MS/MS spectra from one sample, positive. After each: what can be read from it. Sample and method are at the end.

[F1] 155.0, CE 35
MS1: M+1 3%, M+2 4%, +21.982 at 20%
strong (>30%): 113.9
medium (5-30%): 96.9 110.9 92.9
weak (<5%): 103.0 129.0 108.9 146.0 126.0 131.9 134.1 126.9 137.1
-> Likely inorganic or metal-containing ion. RT = 1.4 min

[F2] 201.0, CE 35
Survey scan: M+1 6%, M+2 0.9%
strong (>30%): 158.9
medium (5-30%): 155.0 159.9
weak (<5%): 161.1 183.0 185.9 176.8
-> Likely inorganic or metal-containing ion. RT = 1.5 min

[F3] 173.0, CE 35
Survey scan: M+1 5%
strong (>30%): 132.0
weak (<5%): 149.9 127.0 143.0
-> Likely inorganic or metal-containing ion. RT = 1.5 min

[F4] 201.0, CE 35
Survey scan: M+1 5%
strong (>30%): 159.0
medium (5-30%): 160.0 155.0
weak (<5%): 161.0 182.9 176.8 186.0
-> Likely inorganic or metal-containing ion. This scan alone may not settle the call. RT = 1.5 min

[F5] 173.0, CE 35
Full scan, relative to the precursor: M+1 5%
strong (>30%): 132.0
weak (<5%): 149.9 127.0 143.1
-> Likely inorganic or metal-containing ion. RT = 1.5 min

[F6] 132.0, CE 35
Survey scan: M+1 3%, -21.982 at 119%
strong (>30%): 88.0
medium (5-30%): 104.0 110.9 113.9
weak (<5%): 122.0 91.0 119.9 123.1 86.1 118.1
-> Likely inorganic or metal-containing ion. RT = 1.5 min

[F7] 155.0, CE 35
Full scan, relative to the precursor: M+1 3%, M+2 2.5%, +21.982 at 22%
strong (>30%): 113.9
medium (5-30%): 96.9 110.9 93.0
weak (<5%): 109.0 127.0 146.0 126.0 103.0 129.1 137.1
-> Likely inorganic or metal-containing ion. RT = 1.5 min

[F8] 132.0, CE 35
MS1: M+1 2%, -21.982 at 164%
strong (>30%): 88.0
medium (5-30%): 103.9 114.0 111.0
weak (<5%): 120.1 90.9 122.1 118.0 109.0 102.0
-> Likely inorganic or metal-containing ion. RT = 1.5 min

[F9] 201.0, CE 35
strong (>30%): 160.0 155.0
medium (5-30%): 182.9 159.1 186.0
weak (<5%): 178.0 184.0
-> Likely inorganic or metal-containing ion. This scan alone may not settle the call. The spectrum may be mixed. RT = 1.6 min

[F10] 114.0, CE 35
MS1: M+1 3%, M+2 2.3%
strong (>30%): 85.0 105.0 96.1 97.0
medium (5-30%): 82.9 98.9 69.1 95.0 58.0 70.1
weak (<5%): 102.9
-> Likely inorganic or metal-containing ion. RT = 1.6 min

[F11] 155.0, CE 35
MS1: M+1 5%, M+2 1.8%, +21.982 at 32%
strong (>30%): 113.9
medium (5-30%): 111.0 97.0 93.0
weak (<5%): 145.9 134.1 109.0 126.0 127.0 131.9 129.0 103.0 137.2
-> Likely inorganic or metal-containing ion. RT = 1.6 min

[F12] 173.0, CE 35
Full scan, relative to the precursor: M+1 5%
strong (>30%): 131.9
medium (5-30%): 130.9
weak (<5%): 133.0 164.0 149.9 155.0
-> Likely inorganic or metal-containing ion. RT = 1.6 min

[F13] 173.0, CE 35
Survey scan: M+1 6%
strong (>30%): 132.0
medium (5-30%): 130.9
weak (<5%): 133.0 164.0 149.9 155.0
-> Likely inorganic or metal-containing ion. RT = 1.7 min

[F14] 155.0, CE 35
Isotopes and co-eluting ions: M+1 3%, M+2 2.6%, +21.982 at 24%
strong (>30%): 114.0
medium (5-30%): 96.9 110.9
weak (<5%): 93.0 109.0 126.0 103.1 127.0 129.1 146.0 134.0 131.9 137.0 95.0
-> Likely inorganic or metal-containing ion. RT = 1.8 min

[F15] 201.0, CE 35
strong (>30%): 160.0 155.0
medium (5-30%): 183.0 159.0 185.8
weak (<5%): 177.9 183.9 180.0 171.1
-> Likely inorganic or metal-containing ion. The spectrum may be mixed. RT = 1.8 min

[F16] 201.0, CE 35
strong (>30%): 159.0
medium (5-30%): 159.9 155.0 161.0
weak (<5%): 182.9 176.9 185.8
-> Likely inorganic or metal-containing ion. This scan alone may not settle the call. The spectrum may be mixed. RT = 1.9 min

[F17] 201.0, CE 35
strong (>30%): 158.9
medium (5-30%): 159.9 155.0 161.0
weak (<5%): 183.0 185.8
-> Likely inorganic or metal-containing ion. The spectrum may be mixed. RT = 1.9 min

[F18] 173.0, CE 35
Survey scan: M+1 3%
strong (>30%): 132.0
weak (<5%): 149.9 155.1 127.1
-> Likely inorganic or metal-containing ion. RT = 1.9 min

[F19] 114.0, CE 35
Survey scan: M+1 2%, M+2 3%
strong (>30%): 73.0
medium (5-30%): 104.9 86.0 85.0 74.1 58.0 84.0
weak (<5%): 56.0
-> Likely inorganic or metal-containing ion. RT = 1.9 min

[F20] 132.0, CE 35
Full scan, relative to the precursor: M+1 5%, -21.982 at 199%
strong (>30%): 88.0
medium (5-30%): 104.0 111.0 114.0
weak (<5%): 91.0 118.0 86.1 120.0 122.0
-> Likely inorganic or metal-containing ion. RT = 1.9 min

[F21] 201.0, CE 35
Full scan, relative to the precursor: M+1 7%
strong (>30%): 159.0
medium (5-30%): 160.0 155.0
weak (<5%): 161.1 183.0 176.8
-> Likely inorganic or metal-containing ion. This scan alone may not settle the call. RT = 2.0 min

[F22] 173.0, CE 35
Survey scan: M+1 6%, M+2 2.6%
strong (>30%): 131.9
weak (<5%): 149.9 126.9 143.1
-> Likely inorganic or metal-containing ion. RT = 2.0 min

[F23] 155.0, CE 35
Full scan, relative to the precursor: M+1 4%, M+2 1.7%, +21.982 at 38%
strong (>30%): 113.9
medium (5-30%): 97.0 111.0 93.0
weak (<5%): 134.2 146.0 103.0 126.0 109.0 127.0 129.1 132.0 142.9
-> Likely inorganic or metal-containing ion. RT = 2.0 min

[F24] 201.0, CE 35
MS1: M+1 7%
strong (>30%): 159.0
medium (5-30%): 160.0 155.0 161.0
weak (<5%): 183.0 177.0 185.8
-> Likely inorganic or metal-containing ion. This scan alone may not settle the call. RT = 2.0 min

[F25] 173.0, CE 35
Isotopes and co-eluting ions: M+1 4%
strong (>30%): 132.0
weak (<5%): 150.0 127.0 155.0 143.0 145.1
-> Likely inorganic or metal-containing ion. RT = 2.0 min

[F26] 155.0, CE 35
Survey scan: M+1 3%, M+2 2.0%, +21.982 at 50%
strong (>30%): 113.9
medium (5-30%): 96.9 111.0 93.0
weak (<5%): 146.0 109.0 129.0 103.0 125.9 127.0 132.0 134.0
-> Likely inorganic or metal-containing ion. RT = 2.0 min

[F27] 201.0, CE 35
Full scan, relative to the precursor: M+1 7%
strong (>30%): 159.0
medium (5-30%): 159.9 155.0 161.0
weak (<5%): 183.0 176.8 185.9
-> Likely inorganic or metal-containing ion. This scan alone may not settle the call. RT = 2.0 min

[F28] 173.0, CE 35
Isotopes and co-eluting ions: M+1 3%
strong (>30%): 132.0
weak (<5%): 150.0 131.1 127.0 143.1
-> Likely inorganic or metal-containing ion. RT = 2.0 min

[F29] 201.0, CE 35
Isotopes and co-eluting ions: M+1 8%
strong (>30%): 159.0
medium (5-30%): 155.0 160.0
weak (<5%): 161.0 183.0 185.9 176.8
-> Likely inorganic or metal-containing ion. RT = 2.1 min

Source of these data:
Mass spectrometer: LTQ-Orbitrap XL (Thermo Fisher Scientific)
Sample: a blank or control run
Dataset: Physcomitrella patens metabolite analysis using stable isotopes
